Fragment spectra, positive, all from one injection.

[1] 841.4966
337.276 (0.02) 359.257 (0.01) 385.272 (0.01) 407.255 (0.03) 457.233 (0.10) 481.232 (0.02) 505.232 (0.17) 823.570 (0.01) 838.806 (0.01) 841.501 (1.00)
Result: Ion formula probably C46H75NaO10P+. Retention time: 4.6 min.
Fragment ions: 841.501 precursor; 337.276 C21H37O3+

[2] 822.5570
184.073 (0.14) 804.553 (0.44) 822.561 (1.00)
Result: Ion C46H81NO9P+, likely [M+H]+ of C46H80NO9P; structure open. Likely class: Glycerophospholipids. Estimated probability 0.95. Retention time: 4.7 min.
Fragment ions: 822.561 precursor; 804.553 C46H79NO8P+ (H2O lost); 184.073 C5H15NO4P+

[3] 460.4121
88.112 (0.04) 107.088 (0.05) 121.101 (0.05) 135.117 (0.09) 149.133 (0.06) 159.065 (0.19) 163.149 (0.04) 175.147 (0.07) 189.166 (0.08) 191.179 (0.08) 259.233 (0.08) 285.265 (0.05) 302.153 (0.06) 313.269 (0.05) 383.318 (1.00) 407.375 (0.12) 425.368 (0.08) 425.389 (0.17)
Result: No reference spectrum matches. Formula candidates: C30H54NO2+, score 0.10. By mass alone: 149.133 C11H17+, 135.117 C10H15+. Retention time: 4.7 min.

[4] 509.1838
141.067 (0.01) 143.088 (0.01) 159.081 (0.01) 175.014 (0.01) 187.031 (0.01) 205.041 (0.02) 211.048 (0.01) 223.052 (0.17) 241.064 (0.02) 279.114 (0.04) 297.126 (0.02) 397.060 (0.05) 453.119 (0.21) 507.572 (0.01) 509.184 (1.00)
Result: Reads as metal adduct ion. Estimated probability 0.66. Retention time: 4.7 min.

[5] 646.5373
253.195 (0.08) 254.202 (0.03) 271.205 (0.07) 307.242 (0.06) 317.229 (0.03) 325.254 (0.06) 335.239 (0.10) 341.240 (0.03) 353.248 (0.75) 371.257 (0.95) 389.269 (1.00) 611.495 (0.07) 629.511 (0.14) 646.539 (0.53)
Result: Ion formula probably C40H72NO5+. Estimated probability 0.65. Retention time: 4.9 min.
Fragment ions: 646.539 precursor; 629.511 C40H69O5+ (NH3 lost); 389.269 C24H37O4+; 353.248 C24H33O2+; 335.239 C24H31O+; 325.254 C23H33O+; 307.242 C23H31+; 271.205 C19H27O+; 253.195 C19H25+

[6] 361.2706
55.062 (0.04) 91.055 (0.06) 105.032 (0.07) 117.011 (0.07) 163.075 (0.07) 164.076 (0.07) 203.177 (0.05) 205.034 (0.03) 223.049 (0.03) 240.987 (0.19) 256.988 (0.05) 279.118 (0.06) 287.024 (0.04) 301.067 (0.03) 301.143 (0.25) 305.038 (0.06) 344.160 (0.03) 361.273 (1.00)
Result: Ion formula probably C23H37O3+. A better scan would help confirm this. Retention time: 4.6 min.

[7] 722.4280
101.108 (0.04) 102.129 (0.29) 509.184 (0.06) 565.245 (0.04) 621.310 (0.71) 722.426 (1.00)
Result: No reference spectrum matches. Formula: undetermined. By mass alone: 102.129 C6H16N+, 101.108 C5H13N2+. Retention time: 4.7 min.

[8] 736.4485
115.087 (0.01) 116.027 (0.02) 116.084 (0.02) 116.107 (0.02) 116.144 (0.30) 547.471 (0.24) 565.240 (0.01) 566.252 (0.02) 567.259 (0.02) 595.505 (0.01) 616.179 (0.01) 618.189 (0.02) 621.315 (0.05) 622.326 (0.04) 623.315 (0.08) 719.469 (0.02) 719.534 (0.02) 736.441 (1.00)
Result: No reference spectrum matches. Formula: undetermined. By mass alone: 116.144 C7H18N+, 116.107 C6H14NO+. Retention time: 4.8 min.

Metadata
Method: QTOF positive mode
Run type: pooled QC
Dataset: Metabolomics Workbench ST000683 - GNPS - Untargeted Lipidomics for hepatic lipid profile wild type versus knockout
